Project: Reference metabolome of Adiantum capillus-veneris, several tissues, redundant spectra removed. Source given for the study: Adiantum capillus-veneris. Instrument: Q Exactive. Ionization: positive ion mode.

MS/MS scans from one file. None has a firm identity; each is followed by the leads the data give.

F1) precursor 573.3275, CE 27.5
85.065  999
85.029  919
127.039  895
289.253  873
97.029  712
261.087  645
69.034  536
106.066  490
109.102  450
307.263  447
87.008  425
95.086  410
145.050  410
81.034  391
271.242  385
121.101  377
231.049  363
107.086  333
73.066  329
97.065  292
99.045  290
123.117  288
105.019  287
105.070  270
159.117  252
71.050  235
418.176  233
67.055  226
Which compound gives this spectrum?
By mass alone: 159.117 C12H15+, 145.050 C6H9O4+, 127.039 C6H7O3+, 123.117 C9H15+, 121.101 C9H13+, 109.102 C8H13+, 107.086 C8H11+, 106.066 C7H8N+, 105.070 C8H9+, 105.019 C3H5O4+, 99.045 C5H7O2+, 97.065 C6H9O+, 97.029 C5H5O2+, 95.086 C7H11+, 87.008 C3H3O3+, 85.065 C5H9O+, 85.029 C4H5O2+, 81.034 C5H5O+.

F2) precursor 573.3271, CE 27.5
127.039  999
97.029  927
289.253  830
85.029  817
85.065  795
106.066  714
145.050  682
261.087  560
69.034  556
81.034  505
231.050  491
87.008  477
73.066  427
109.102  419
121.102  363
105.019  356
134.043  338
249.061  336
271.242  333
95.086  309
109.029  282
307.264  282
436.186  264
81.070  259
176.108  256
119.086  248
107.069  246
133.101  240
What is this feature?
By mass alone: 145.050 C6H9O4+, 133.101 C10H13+, 127.039 C6H7O3+, 121.102 C9H13+, 119.086 C9H11+, 109.102 C8H13+, 109.029 C6H5O2+, 106.066 C7H8N+, 105.019 C3H5O4+, 97.029 C5H5O2+, 95.086 C7H11+, 87.008 C3H3O3+, 85.065 C5H9O+, 81.070 C6H9+.

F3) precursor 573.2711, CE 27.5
122.097  999 = C8H12N+
107.073  130 = C7H9N+•
452.182  78 = C24H26N3O6+ (loss of C8H11N)
261.087  75 = C13H13N2O4+
573.273  35 = C32H37N4O6+ precursor
317.113  34
436.187  34
106.066  32
94.066  23
176.107  23
136.076  17
257.092  16
398.170  16
297.112  15
390.182  14
527.269  13
85.029  12
148.112  12
86.097  11
105.070  11
339.123  11
287.102  10
313.118  10
555.260  10
Identity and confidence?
Ion C32H37N4O6+, likely [M+H]+ of C32H36N4O6; structure open.
Chance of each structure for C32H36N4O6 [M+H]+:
0.30 COc1cccc(NC(=O)Nc2ccc3c(c2)C(=O)N(C)C2CCC(CC(=O)NCCc4ccccc4)OC2CO3)c1
0.03 COc1cc(CC(=O)CNc2ccc(C3CN(C(C)=O)CC3C(=O)O)cc2)ccc1NC(=O)N(C)c1ccccc1C
0.03 COc1cc2c(Oc3ccc(NC(=O)Nc4ccc(C)cc4C)cc3)ccnc2cc1OCCCCCCC(=O)NO
0.64 something else

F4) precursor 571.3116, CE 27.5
85.029  999 = C4H5O2+
95.086  848 = C7H11+
109.102  830 = C8H13+
127.039  813 = C6H7O3+
81.071  808 = C6H9+
107.086  736 = C8H11+
269.226  637 = C20H29+
69.071  511 = C5H9+
323.258  505 = C20H35O3+
287.237  498 = C20H31O+
93.070  493 = C7H9+
145.050  469 = C6H9O4+
119.086  461 = C9H11+
121.102  447 = C9H13+
105.070  435 = C8H9+
69.034  406 = C4H5O+
109.029  405 = C6H5O2+
159.117  403 = C12H15+
97.029  373 = C5H5O2+
161.133  367 = C12H17+
105.019  364 = C3H5O4+
81.034  360 = C5H5O+
145.101  340 = C11H13+
123.117  338 = C9H15+
67.055  334 = C5H7+
87.008  323 = C3H3O3+
163.148  296 = C12H19+
173.132  296 = C13H17+
Best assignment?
Ion C29H47O11+, likely [M+H]+ of C29H46O11; structure open.

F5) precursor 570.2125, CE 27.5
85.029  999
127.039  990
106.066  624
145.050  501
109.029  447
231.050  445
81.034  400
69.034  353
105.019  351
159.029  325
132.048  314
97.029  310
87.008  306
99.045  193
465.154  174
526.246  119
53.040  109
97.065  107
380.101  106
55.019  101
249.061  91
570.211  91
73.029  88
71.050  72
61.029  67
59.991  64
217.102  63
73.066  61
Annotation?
By mass alone: 159.029 C6H7O5+, 145.050 C6H9O4+, 127.039 C6H7O3+, 109.029 C6H5O2+, 106.066 C7H8N+, 105.019 C3H5O4+, 99.045 C5H7O2+, 97.065 C6H9O+, 97.029 C5H5O2+, 87.008 C3H3O3+.

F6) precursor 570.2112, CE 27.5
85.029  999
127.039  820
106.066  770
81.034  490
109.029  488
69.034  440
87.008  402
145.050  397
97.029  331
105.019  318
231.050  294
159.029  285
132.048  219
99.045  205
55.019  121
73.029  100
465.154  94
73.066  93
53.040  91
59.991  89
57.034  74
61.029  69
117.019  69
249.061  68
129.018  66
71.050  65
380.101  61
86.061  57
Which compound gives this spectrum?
By mass alone: 159.029 C6H7O5+, 145.050 C6H9O4+, 129.018 C5H5O4+, 127.039 C6H7O3+, 117.019 C4H5O4+, 109.029 C6H5O2+, 106.066 C7H8N+, 105.019 C3H5O4+, 99.045 C5H7O2+, 97.029 C5H5O2+, 87.008 C3H3O3+, 86.061 C4H8NO+, 85.029 C4H5O2+, 81.034 C5H5O+. Tentative formulas, best first: C25H36N3O10S+ 0.11.

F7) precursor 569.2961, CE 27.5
109.102  999 = C8H13+
85.029  719 = C4H5O2+
81.071  676 = C6H9+
107.086  660 = C8H11+
285.221  609 = C20H29O+
105.070  606 = C8H9+
119.086  603 = C9H11+
95.086  600 = C7H11+
303.232  565 = C20H31O2+
67.055  514 = C5H7+
159.117  514 = C12H15+
161.133  513 = C12H17+
93.070  493 = C7H9+
69.071  422 = C5H9+
69.034  405 = C4H5O+
127.039  402 = C6H7O3+
81.034  388 = C5H5O+
109.029  372 = C6H5O2+
121.102  370 = C9H13+
133.101  367 = C10H13+
145.101  352 = C11H13+
97.065  335 = C6H9O+
155.106  317 = C9H15O2+
157.102  302 = C12H13+
91.055  299 = C7H7+
87.008  284 = C3H3O3+
185.133  263 = C14H17+
97.029  262 = C5H5O2+
What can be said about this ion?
Ion C29H45O11+, likely [M+H]+ of C29H44O11; structure open.

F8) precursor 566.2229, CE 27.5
300.160  999 = C18H22NO3+
214.086  443 = C13H12NO2+
268.133  371 = C17H18NO2+
318.170  179 = C18H24NO4+
117.070  74 = C9H9+
171.080  46 = C12H11O+
143.085  29
240.139  27
155.085  26
173.060  24
145.065  23
301.164  22
69.976  21
140.071  20
226.086  20
85.029  19
195.117  19
197.132  19
122.060  18
81.034  15
250.123  15
235.099  14
94.066  13
186.091  13
212.143  12
67.055  11
69.980  11
131.086  10
Annotation?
Ion C27H36NO12+, likely [M+H]+ of C27H35NO12; structure open. Class: Benzene and substituted derivatives.
